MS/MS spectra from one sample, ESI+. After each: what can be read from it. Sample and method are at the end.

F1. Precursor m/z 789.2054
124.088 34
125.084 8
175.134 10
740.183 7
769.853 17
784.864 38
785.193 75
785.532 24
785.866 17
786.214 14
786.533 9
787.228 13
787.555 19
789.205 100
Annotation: Formula: undetermined. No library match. It comes off at 605 s.

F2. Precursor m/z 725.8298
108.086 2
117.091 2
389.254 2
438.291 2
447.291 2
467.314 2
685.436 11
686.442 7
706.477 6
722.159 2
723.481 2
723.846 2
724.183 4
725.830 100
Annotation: Low-mass fragments fit 117.091 C6H13O2+. Formula: undetermined. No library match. It comes off at 610 s.

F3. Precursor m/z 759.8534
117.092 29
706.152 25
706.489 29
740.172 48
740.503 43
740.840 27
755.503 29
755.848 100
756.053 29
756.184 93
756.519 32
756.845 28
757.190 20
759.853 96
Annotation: Formula: undetermined. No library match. It comes off at 613 s.

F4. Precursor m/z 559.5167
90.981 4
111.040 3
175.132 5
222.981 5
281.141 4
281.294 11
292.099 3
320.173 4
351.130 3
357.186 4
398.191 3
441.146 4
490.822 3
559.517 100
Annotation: Ion formula probably C34H68N2NaO2+. This ion alone may not settle the call. It comes off at 617 s.

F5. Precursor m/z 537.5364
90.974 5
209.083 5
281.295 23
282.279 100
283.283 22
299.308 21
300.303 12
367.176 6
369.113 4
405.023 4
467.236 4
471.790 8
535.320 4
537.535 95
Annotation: Ion formula probably C34H69N2O2+. A better scan would help confirm this. Confidence 0.90. It comes off at 620 s.
Ranked candidates for C34H68N2O2 [M+H]+: N-[2-(hexadecanoylamino)ethyl]hexadecanamide, CCCCCCCCCCCCCCCC(=O)NCCNC(=O)CCCCCCCCCCCCCCC 0.33 | 2-hexyl-N-[2-(2-hexyldecanoylamino)ethyl]decanamide, CCCCCCCCC(CCCCCC)C(=O)NCCNC(=O)C(CCCCCC)CCCCCCCC 0.05 | not listed 0.62
Assigned peaks: 281.295 C18H37N2+ | 282.279 C18H36NO+ | 537.535 precursor

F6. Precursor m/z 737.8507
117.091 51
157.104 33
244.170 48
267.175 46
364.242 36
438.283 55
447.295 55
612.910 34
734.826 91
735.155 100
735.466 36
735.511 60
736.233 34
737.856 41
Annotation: Low-mass fragments fit 117.091 C6H13O2+. Formula: undetermined. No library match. It comes off at 627 s.
